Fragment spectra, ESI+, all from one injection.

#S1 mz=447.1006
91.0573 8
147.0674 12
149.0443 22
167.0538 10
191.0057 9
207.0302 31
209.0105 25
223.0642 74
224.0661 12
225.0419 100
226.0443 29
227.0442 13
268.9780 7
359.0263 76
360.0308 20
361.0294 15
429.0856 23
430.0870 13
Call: Likely siloxane background ion. Estimated probability 0.95. Retention 526 s.

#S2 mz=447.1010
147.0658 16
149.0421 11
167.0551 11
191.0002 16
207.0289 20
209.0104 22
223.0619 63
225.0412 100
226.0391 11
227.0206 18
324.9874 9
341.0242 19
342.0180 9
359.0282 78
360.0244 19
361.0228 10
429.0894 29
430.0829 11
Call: Likely siloxane background ion. Estimated probability 0.95. Retention 526 s.

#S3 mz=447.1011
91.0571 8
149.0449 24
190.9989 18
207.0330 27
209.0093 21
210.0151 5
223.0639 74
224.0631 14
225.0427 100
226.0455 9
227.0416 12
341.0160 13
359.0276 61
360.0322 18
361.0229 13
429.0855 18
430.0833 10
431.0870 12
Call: Likely siloxane background ion. Estimated probability 0.95. Retention 527 s.

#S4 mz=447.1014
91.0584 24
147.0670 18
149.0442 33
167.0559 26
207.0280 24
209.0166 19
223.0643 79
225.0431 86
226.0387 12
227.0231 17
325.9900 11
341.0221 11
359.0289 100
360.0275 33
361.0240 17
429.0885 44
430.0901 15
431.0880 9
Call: Likely siloxane background ion. Estimated probability 0.95. Retention 530 s.

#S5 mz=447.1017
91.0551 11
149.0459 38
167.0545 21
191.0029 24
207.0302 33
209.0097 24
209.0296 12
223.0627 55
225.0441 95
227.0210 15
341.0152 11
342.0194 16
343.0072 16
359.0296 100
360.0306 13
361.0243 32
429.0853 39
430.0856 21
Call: Likely siloxane background ion. Estimated probability 0.95. Retention 531 s.

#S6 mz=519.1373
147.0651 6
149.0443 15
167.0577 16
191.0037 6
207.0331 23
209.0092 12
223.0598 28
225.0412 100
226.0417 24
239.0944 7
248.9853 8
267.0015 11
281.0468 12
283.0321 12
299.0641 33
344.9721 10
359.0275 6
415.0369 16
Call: Likely siloxane background ion. Estimated probability 0.95. Retention 539 s.

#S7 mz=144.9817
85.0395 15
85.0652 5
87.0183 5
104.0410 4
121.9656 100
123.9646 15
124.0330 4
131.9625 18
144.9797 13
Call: Likely inorganic or metal-containing ion. Estimated probability 0.80. Retention 540 s.

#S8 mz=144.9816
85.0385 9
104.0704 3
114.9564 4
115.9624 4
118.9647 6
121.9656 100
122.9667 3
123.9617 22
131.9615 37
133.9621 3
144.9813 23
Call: Likely inorganic or metal-containing ion. Estimated probability 0.80. Retention 541 s.

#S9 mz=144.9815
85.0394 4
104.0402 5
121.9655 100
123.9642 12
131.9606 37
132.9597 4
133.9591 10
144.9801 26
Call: Likely inorganic or metal-containing ion. Estimated probability 0.80. Retention 542 s.

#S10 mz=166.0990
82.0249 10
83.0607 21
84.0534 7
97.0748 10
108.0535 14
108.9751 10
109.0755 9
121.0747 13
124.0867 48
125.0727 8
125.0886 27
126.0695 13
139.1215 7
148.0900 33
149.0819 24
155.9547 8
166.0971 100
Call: Fragments with one fitting formula: 109.0755 C6H9N2+, 83.0607 C4H7N2+. Retention 549 s.

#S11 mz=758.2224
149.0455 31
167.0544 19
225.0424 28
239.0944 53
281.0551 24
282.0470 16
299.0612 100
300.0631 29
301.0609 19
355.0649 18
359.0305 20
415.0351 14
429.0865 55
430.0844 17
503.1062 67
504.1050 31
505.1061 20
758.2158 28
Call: Likely siloxane background ion. This scan alone may not settle the call. Estimated probability 0.93. Retention 550 s.

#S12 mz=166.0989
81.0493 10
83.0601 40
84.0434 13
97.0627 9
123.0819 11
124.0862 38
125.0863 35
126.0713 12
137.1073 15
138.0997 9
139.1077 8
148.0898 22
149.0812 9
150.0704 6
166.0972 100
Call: Fragments with one fitting formula: 83.0601 C4H7N2+. Retention 552 s.

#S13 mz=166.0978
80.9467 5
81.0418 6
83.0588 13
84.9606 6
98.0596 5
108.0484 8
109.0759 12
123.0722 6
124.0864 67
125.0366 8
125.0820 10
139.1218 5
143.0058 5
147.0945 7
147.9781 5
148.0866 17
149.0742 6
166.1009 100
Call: Losses from the precursor: H2O to 148.0866, C2H2O to 124.0864. Ranked ion formulas (unconfirmed): C8H12N3O+, score 0.85. Top candidate: [M+H]+ of C8H11N3O. Assuming C8H12N3O+: main product ions: 148.0866 C8H10N3+, 124.0864 C6H10N3+, 109.0759 C6H9N2+, 98.0596 C5H8NO+. Retention 553 s.

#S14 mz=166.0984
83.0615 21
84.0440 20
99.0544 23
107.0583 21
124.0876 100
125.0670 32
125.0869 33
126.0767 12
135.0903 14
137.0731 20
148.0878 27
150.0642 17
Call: Losses from the precursor: H2O to 148.0878, C2H2O to 124.0876. Fragments with one fitting formula: 84.0440 C4H6NO+. Retention 555 s.

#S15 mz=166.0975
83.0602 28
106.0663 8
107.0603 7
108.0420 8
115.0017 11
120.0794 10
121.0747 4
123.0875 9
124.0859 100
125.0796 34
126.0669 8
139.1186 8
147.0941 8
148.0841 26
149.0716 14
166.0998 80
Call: Losses from the precursor: NH3 to 149.0716, C2H2O to 124.0859. Fragments with one fitting formula: 83.0602 C4H7N2+. Retention 559 s.

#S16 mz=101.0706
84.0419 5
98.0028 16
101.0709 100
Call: Best ion formula, uncertain: C4H9N2O+. This scan alone may not settle the call. Retention 560 s.

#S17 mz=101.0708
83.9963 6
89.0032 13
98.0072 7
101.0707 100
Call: Best ion formula, uncertain: C4H9N2O+. Retention 561 s.

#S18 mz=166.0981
82.0544 13
83.0606 18 C4H7N2+ loss of C4H5NO
84.0471 6
84.9605 8
94.0190 7
107.0830 6
108.0542 9 C5H6N3+ loss of C3H6O
109.0473 8
120.0820 10
123.0920 9 C7H11N2+ loss of HNCO
124.0872 67 C6H10N3+ loss of C2H2O
125.0704 14 C6H9N2O+ loss of C2H3N
125.0847 21
126.0584 9
126.0814 16
148.0736 13
149.0765 8
166.0956 100 C8H12N3O+ precursor
Call: C8H12N3O+; most likely C8H11N3O as [M+H]+. No structure assigned. This scan alone may not settle the call. Estimated probability 0.83. Retention 561 s.
Chance of each structure for C8H11N3O [M+H]+: N-(2,5-dimethylpyrimidin-4-yl)acetamide, CC(=O)Nc1nc(C)ncc1C (in silico) 0.08 | CC(=O)Nc1cnc(C)nc1C (in silico) 0.04 | CC(=O)Nc1nc(C)cnc1C (in silico) 0.03 | something else 0.85

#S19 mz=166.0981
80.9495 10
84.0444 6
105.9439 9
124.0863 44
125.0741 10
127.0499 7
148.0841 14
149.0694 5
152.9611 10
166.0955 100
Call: Best ion formula, uncertain: C8H12N3O+. This scan alone may not settle the call. Retention 567 s.

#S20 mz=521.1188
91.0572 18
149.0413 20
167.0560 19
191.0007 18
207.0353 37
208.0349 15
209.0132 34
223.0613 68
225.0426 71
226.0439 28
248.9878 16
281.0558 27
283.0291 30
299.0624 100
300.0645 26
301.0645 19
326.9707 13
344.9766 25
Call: Likely siloxane background ion. Estimated probability 0.95. Retention 568 s.

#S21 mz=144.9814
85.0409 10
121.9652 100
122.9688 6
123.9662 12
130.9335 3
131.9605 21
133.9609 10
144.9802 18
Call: Likely inorganic or metal-containing ion. Estimated probability 0.80. Retention 571 s.

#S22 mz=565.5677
281.2958 35 C18H37N2+
282.2810 100
283.2812 16
299.3066 41 C18H39N2O+
300.3086 8
309.3250 29 C20H41N2+
310.3110 86 C20H40NO+
311.3137 19
327.3386 46 C20H43N2O+
328.3359 8
547.5463 4
563.3735 3
565.5681 65 C36H73N2O2+ precursor
Call: The ion is C36H73N2O2+. This scan alone may not settle the call. Estimated probability 0.98. Retention 573 s.

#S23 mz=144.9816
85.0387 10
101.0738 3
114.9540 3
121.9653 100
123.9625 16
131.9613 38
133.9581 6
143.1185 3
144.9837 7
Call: Likely inorganic or metal-containing ion. Estimated probability 0.80. Retention 573 s.

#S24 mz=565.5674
281.2967 26
282.2786 100 C18H36NO+
283.2821 16
299.3060 43 C18H39N2O+
300.3057 8
309.3255 23 C20H41N2+
310.3116 93 C20H40NO+
311.3116 21
327.3369 40 C20H43N2O+
328.3413 9
547.5492 4
565.5672 72 C36H73N2O2+ precursor
Call: [M+H]+ of C36H72N2O2; probably N-[2-(hexadecanoylamino)ethyl]octadecanamide, CCCCCCCCCCCCCCCCCC(=O)NCCNC(=O)CCCCCCCCCCCCCCC or a near isomer. Likely class: Fatty Acyls. Estimated probability 0.73. Retention 574 s.
Chance of each structure for C36H72N2O2 [M+H]+: N-[2-(hexadecanoylamino)ethyl]octadecanamide, CCCCCCCCCCCCCCCCCC(=O)NCCNC(=O)CCCCCCCCCCCCCCC 0.73 | something else 0.27

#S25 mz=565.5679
281.2940 16 C18H37N2+
282.2796 100 C18H36NO+
283.2820 17
299.3062 37 C18H39N2O+
300.3067 4
309.3261 21 C20H41N2+
310.3102 96 C20H40NO+
311.3157 12
327.3363 30 C20H43N2O+
328.3315 4
565.5673 45 C36H73N2O2+ precursor
Call: [M+H]+ of C36H72N2O2; probably N-[2-(hexadecanoylamino)ethyl]octadecanamide, CCCCCCCCCCCCCCCCCC(=O)NCCNC(=O)CCCCCCCCCCCCCCC or a near isomer. Likely class: Fatty Acyls. Estimated probability 0.73. Retention 575 s.
Chance of each structure for C36H72N2O2 [M+H]+: N-[2-(hexadecanoylamino)ethyl]octadecanamide, CCCCCCCCCCCCCCCCCC(=O)NCCNC(=O)CCCCCCCCCCCCCCC 0.73 | something else 0.27

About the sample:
Study organism: Homo sapiens
MS platform: maXis
Study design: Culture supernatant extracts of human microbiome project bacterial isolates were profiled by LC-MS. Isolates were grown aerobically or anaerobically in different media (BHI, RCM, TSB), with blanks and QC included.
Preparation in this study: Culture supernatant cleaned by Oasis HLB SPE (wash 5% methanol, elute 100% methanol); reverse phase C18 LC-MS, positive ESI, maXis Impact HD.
Run details: medium: tryptic soy broth; method: C18 reverse phase, positive ESI, maXis Impact HD; strain: Peptoniphilus lacrimalis DNF00528; extract: SPE, 100% methanol elution; material: culture supernatant; setting: anaerobic
Title: HMP cultures full set
Repository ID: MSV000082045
